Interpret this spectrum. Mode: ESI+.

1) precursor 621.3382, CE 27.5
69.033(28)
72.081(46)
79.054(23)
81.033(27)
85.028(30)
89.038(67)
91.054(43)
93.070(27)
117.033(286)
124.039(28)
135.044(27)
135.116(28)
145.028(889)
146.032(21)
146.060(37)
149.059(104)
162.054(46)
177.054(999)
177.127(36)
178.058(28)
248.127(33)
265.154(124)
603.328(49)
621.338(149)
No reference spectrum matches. Formula candidates: C32H49N2O10+, score 0.67. The first would be C32H48N2O10 as [M+H]+. Assuming C32H49N2O10+: assigned ions: 603.328 C32H47N2O9+, 265.154 C14H21N2O3+, 177.054 C10H9O3+, 162.054 C9H8NO2+, 149.059 C9H9O2+, 145.028 C9H5O2+, 117.033 C8H5O+, 91.054 C7H7+, 89.038 C7H5+, 72.081 C4H10N+.

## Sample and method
Source given for the study: Zea mays
Instrument: Q Exactive
Study: Reference metabolome of Zea mays, several tissues, redundant spectra removed
